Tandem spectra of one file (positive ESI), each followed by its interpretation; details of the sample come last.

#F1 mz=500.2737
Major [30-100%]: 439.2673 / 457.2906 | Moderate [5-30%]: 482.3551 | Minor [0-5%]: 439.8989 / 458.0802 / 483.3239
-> Composition C23H44NNaO7P+; not identified further. Another ion of the same compound would help confirm this. Some main peaks are unassigned, so the spectrum may be mixed. Retention time: 7.1 min.

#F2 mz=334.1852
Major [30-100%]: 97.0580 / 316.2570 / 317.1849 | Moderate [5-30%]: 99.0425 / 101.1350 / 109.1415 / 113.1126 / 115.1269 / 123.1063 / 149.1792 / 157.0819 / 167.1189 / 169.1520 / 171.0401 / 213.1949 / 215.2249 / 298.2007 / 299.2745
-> Composition C15H28NO7+; not identified further. This scan alone may not settle the call. Retention time: 7.2 min.

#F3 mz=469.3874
Major [30-100%]: 291.2314 / 415.3564 [C28H47O2+ loss of 3 H2O] | Moderate [5-30%]: 95.0853 [C7H11+] / 97.1009 [C7H13+] / 109.1010 [C8H13+] / 133.0859 / 133.1010 [C10H13+] / 135.1165 [C10H15+] / 149.1322 [C11H17+] / 153.1270 [C10H17O+] / 161.1323 [C12H17+] / 163.0153 / 167.1428 [C11H19O+] / 175.1479 [C13H19+] / 263.2368 [C18H31O+] / 397.3462 [C28H45O+ loss of H8O4] / 405.3708 [C27H49O2+ loss of CH2O2 + H2O] / 433.3670 [C28H49O3+ loss of 2 H2O]
-> C28H53O5+; most likely C28H52O5 as [M+H]+. No structure assigned. Retention time: 7.2 min.

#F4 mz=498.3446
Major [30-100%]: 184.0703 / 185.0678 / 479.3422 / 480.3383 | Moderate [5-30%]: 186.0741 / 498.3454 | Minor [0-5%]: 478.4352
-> Best ion formula, uncertain: C24H51NO7P+. The selected precursor is its M+2 isotope peak. Retention time: 7.3 min.

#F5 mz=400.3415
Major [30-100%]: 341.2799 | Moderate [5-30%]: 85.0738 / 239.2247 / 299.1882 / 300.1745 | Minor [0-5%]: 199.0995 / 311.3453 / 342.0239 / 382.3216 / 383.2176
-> Composition C23H46NO4+; not identified further. This scan alone may not settle the call. Retention time: 7.3 min.

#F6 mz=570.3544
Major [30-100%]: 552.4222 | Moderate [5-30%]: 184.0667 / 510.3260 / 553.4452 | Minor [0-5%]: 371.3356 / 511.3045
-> Composition C30H53NO7P+; not identified further. This scan alone may not settle the call. Some main peaks are unassigned, so the spectrum may be mixed. Retention time: 7.3 min.

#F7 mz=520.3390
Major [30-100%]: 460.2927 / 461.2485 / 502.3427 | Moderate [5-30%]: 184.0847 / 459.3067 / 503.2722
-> Best ion formula, uncertain: C26H51NO7P+. This scan alone may not settle the call. Retention time: 7.4 min.

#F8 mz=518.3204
Major [30-100%]: 146.9817 [C2H5NaO4P+] / 313.2735 [C19H37O3+] / 459.2479 [C21H41NaO7P+ loss of C3H9N] | Moderate [5-30%]: 104.1067 [C5H14NO+] / 518.3209 [C24H50NNaO7P+ (precursor)] | Minor [0-5%]: 335.2549
-> Tentatively the lipid LPC 16:0 (C24H50NO7P, [M+Na]+). Retention time: 7.4 min.

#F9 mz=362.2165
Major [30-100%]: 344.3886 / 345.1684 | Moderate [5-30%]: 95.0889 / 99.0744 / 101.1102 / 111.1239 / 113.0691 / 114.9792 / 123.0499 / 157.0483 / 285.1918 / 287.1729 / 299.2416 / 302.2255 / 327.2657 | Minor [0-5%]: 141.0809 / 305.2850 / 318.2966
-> Composition C17H32NO7+; not identified further. This scan alone may not settle the call. Retention time: 7.5 min.

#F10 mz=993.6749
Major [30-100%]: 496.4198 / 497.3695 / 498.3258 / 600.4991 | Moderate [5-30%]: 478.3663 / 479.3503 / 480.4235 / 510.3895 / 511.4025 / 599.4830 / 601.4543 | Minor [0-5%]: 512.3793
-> Best ion formula, uncertain: C48H101N2O14P2+. The selected precursor is its M+2 isotope peak. Retention time: 7.6 min.

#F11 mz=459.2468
Major [30-100%]: 146.9816 [C2H5NaO4P+] / 313.2733 [C19H37O3+ loss of C2H4NaO4P] / 459.2476 [C21H41NaO7P+ (precursor)] | Minor [0-5%]: 176.9919 / 257.2466 / 335.2542 / 415.2214 [C19H37NaO6P+ loss of C2H4O]
-> Tentatively C=COP(=O)(O)OCC(O)COC(=O)CCCCCCCCCCCCCCC or a related isomer (C21H41O7P, [M+Na]+). Class: Glycerophospholipids. Retention time: 7.6 min.
Ranked candidates for C21H41O7P [M+Na]+: C=COP(=O)(O)OCC(O)COC(=O)CCCCCCCCCCCCCCC: 0.25 | CCCCCCCCCCCCCCCC(=O)OCC(O)COP1(=O)OCCO1 (in silico): 0.10 | other: 0.65

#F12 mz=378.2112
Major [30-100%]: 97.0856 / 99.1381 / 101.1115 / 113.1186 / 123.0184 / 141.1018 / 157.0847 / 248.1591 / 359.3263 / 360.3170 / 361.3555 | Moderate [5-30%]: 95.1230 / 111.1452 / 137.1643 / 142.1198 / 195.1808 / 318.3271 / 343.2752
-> Fragments with one fitting formula: 141.1018 C7H13N2O+, 123.0184 C5H3N2O2+. No formula scored well. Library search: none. Retention time: 7.7 min.

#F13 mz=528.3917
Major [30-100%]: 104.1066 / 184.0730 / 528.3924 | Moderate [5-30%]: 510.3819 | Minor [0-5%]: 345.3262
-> Precursor loses H2O to 510.3819. Fragments with one fitting formula: 104.1066 C5H14NO+. Possible markers: 104.1066 (choline). No formula scored well. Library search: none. Retention time: 7.8 min.

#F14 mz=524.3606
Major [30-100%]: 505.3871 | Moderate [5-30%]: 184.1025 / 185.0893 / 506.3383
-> Composition C26H53NO7P+; not identified further. The selected precursor is its M+2 isotope peak. Retention time: 7.8 min.

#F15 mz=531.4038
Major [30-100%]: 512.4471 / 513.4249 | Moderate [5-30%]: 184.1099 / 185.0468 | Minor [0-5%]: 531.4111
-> Best ion formula, uncertain: C33H55O5+. This scan alone may not settle the call. Some main peaks are unassigned, so the spectrum may be mixed. Retention time: 7.8 min.

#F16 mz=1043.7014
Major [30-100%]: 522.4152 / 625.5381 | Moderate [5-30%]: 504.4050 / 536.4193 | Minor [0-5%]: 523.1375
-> Best ion formula, uncertain: C52H105N2O14P2+. This scan alone may not settle the call. Some main peaks are unassigned, so the spectrum may be mixed. Retention time: 7.8 min.

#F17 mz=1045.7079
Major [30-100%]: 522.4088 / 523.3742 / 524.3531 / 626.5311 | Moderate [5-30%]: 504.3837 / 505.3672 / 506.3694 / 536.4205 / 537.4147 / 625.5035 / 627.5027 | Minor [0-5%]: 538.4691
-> Best ion formula, uncertain: C52H105N2O14P2+. The selected precursor is its M+2 isotope peak. Retention time: 7.9 min.

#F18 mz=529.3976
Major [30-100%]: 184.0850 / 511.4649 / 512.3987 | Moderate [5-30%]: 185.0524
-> Best ion formula, uncertain: C32H53N2O4+. This scan alone may not settle the call. Retention time: 7.9 min.

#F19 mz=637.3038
Major [30-100%]: 525.1796 [C25H35O8P2+ loss of C8H16] / 581.2416 [C29H43O8P2+ loss of C4H8] | Moderate [5-30%]: 337.0230 [C11H15O8P2+] / 393.0857 [C15H23O8P2+] / 637.3048 [C33H51O8P2+ (precursor)] | Minor [0-5%]: 469.1167 [C21H27O8P2+ loss of C12H24]
-> Best ion formula, uncertain: C33H51O8P2+. Another ion of the same compound would help confirm this. Retention time: 7.9 min.

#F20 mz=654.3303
Major [30-100%]: 369.1818 [C19H30O5P+] / 581.2418 [C29H43O8P2+ loss of C4H11N] / 598.2685 [C29H46NO8P2+ loss of C4H8] / 637.3044 [C33H51O8P2+ loss of NH3] / 654.3318 [C33H54NO8P2+ (precursor)] | Moderate [5-30%]: 181.0258 [C5H10O5P+] / 313.1190 [C15H22O5P+] / 393.0886 / 525.1802 [C25H35O8P2+ loss of C8H19N] / 542.2056 [C25H38NO8P2+ loss of C8H16] | Minor [0-5%]: 114.9619 / 184.0742 / 203.2097 / 228.9909 / 337.0271 / 353.7861
-> Best ion formula, uncertain: C33H54NO8P2+. This scan alone may not settle the call. Retention time: 7.9 min.

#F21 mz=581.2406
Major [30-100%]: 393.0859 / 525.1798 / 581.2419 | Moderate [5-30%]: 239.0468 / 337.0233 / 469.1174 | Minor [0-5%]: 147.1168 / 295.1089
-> Precursor loses C4H8 to 525.1798. Fragments with one fitting formula: 147.1168 C11H15+. Candidate ion formulas, none certain: C29H43O8P2+ (score 0.24, explains 100%). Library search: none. Retention time: 8.0 min.

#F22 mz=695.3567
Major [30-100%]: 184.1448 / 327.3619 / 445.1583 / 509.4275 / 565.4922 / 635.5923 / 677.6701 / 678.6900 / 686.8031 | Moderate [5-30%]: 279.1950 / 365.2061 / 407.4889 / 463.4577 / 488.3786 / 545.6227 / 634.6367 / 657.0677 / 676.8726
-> Best ion formula, uncertain: C35H57N2O8P2+. Another ion of the same compound would help confirm this. Retention time: 8.1 min.

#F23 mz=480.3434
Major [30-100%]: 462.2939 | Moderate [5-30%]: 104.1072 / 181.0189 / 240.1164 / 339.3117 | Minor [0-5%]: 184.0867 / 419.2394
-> Best ion formula, uncertain: C24H51NO6P+. Retention time: 8.2 min.

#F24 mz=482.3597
Major [30-100%]: 104.1067 [C5H14NO+] / 482.3596 [C24H53NO6P+ (precursor)] | Moderate [5-30%]: 184.0732 [C5H15NO4P+] | Minor [0-5%]: 124.9998
-> Probably LPC O-16:0, C24H52NO6P, as [M+H]+. Retention time: 8.3 min.

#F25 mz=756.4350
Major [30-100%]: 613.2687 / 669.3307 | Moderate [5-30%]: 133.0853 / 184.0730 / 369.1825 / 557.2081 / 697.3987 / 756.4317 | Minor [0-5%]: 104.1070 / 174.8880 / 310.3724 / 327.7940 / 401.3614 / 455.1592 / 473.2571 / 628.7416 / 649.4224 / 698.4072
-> Candidate ion formulas, none certain: C35H66NO16+ (score 0.51, explains 69%). If right, neutral C35H62O16, [M+NH4]+. Assuming C35H66NO16+: peaks explained: 697.3987 C33H61O15+, 669.3307 C30H53O16+, 613.2687 C26H45O16+, 557.2081 C22H37O16+, 473.2571 C20H41O12+, 133.0853 C6H13O3+. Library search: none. Retention time: 8.3 min.

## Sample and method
Organism or sample type: Homo sapiens
Mass spectrometer: LTQ Velos ETD
Study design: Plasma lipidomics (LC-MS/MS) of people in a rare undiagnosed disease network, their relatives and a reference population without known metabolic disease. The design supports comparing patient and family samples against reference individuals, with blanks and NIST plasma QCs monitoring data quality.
This injection: method: LC-MS/MS lipidomics positive mode; clinical group: reference population, no known metabolic disease; material: blood plasma
Project: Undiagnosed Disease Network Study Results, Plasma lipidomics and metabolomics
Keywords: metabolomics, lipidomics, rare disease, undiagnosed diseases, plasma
